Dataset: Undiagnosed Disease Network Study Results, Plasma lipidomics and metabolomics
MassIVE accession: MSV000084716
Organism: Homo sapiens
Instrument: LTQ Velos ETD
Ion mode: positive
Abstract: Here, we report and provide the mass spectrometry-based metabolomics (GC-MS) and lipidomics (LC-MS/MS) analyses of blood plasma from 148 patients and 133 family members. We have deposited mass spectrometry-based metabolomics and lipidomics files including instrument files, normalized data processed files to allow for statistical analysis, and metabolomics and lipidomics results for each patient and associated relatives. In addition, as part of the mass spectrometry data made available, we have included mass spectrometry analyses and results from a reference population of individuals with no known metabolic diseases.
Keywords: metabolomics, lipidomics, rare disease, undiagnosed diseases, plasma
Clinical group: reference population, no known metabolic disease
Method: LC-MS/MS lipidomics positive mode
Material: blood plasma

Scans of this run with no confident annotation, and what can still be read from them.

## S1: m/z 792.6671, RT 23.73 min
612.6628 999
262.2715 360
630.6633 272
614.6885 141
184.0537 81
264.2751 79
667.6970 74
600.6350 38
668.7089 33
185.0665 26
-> Tentative composition C48H90NO7+. This scan alone may not settle the call.

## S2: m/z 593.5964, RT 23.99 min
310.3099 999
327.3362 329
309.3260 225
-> [M+H]+ of C38H76N2O2; probably CCCCCCCCCCCCCCCCCC(=O)NCCNC(=O)CCCCCCCCCCCCCCCCC or a near isomer. Class: Fatty Acyls. (p = 0.75).
Fragment ions: m/z 327.3362 C20H43N2O+; m/z 310.3099 C20H40NO+; m/z 309.3260 C20H41N2+
Chance of each structure for C38H76N2O2 [M+H]+: CCCCCCCCCCCCCCCCCC(=O)NCCNC(=O)CCCCCCCCCCCCCCCCC 75%; other 25%

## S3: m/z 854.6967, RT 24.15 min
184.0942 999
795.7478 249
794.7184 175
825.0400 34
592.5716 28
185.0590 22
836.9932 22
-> Tentative composition C50H97NO7P+. This scan alone may not settle the call.

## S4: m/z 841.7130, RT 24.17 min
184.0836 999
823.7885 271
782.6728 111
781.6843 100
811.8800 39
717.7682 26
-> Likely the lipid SM 44:2;O2 (C49H97N2O6P, [M+H]+). This scan alone may not settle the call. (p = 0.83).
Fragment ions: m/z 184.0836 C8H12N2O3+•

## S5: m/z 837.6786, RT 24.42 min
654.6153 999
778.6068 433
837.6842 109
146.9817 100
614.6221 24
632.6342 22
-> Likely the lipid SM 42:1;O2 (C47H95N2O6P, [M+Na]+). (p = 0.83).
Fragment ions: m/z 837.6842 C47H95N2NaO6P+ (precursor); m/z 778.6068 C44H86NNaO6P+ (C3H9N lost); m/z 146.9817 C2H5NaO4P+

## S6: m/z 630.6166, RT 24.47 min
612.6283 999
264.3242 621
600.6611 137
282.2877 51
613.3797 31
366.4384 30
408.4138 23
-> The ion is C42H80NO2+. This scan alone may not settle the call. Some main peaks are unassigned, so the spectrum may be mixed.

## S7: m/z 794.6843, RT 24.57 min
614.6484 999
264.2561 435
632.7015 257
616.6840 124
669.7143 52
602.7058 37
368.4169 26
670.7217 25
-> The ion is C48H92NO7+. This scan alone may not settle the call.

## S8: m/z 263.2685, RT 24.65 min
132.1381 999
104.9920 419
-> Tentative composition C14H35N2O2+. This scan alone may not settle the call. (p = 0.73).
Fragment ions: m/z 132.1381 C7H18NO+

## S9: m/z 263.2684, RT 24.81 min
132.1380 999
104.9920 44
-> Tentative composition C14H35N2O2+. (p = 0.74).
Fragment ions: m/z 132.1380 C7H18NO+

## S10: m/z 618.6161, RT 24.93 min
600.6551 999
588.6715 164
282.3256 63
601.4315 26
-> Reads as inorganic or metal-containing ion. This scan alone may not settle the call. (p = 0.78)

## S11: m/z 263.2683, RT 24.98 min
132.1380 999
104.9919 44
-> Tentative composition C14H35N2O2+. (p = 0.74).
Fragment ions: m/z 132.1380 C7H18NO+

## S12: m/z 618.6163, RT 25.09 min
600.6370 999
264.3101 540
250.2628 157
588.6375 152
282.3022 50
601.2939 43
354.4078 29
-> The ion is C41H80NO2+. This scan alone may not settle the call. Some main peaks are unassigned, so the spectrum may be mixed.

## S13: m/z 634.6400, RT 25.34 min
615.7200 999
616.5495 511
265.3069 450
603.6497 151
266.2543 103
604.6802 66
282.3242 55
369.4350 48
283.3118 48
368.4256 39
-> Reads as inorganic or metal-containing ion. (p = 0.80)

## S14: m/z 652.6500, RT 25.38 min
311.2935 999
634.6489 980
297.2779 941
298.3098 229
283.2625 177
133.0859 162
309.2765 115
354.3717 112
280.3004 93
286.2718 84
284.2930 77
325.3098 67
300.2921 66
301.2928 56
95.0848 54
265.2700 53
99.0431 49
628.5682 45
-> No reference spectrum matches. No formula scored well. By mass alone: 133.0859 C6H13O3+, 95.0848 C7H11+.

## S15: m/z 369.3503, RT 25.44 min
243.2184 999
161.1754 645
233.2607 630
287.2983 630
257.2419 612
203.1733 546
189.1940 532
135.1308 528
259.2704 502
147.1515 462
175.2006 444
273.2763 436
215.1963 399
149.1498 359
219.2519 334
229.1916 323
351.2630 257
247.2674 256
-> The ion is C27H45+. This scan alone may not settle the call. Some main peaks are unassigned, so the spectrum may be mixed.

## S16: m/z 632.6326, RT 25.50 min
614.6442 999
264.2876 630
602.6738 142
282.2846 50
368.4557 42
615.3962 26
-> The ion is C42H82NO2+. This scan alone may not settle the call. Some main peaks are unassigned, so the spectrum may be mixed.

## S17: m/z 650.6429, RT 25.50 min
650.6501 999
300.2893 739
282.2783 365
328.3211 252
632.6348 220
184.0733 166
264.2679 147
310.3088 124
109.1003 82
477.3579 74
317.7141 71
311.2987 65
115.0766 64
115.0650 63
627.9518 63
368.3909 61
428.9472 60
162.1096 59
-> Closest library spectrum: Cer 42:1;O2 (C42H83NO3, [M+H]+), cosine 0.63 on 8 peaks; too weak to name it. Ranked ion formulas (unconfirmed): C42H84NO3+ 0.92. If right, neutral C42H83NO3, [M+H]+. Under C42H84NO3+: assigned ions: 328.3211 C20H42NO2+, 310.3088 C20H40NO+, 300.2893 C18H38NO2+, 282.2783 C18H36NO+, 264.2679 C18H34N+, 109.1003 C8H13+.

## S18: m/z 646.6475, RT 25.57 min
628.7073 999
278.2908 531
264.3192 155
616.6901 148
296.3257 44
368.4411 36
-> Tentative composition C43H84NO2+. This scan alone may not settle the call. Some main peaks are unassigned, so the spectrum may be mixed.

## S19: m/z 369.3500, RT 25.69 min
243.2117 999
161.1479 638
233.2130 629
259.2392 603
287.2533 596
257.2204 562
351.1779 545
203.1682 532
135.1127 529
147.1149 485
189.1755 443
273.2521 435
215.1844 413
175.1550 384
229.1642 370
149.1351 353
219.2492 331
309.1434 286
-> Tentative composition C27H45+. This scan alone may not settle the call. Some main peaks are unassigned, so the spectrum may be mixed.

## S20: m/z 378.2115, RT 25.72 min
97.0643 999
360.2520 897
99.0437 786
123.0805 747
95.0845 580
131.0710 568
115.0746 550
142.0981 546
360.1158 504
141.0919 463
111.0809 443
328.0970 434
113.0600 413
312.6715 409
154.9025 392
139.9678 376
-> Tentative composition C17H32NO8+. The call may need more than this one scan. (p = 0.58).
Fragment ions: m/z 123.0805 C8H11O+; m/z 115.0746 C6H11O2+; m/z 113.0600 C6H9O2+; m/z 111.0809 C7H11O+; m/z 99.0437 C5H7O2+; m/z 97.0643 C6H9O+; m/z 95.0845 C7H11+

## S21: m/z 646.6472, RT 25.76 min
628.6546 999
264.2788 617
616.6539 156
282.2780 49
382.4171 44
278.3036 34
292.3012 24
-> Tentative composition C43H84NO2+. This scan alone may not settle the call. Some main peaks are unassigned, so the spectrum may be mixed.

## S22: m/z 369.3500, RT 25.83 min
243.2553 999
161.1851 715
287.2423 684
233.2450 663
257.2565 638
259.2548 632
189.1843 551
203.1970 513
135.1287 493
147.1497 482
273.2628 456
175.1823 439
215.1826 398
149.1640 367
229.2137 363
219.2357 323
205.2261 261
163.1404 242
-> Tentative composition C27H45+. This scan alone may not settle the call. Some main peaks are unassigned, so the spectrum may be mixed.

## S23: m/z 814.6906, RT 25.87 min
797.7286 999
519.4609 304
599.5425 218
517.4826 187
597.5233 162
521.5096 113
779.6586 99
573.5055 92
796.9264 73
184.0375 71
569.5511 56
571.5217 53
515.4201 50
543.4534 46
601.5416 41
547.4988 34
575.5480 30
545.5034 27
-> Tentative composition C51H92NO6+. This scan alone may not settle the call.

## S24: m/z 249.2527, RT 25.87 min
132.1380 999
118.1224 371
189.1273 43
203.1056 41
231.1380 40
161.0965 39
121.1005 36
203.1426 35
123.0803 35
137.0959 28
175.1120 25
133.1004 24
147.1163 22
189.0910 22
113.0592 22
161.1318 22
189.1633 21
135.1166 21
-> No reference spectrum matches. No formula scored well. By mass alone: 132.1380 C7H18NO+, 118.1224 C6H16NO+.

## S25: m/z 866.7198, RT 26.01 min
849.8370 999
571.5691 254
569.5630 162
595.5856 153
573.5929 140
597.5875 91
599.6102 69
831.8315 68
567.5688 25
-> Tentative composition C55H96NO6+. This scan alone may not settle the call. Some main peaks are unassigned, so the spectrum may be mixed.
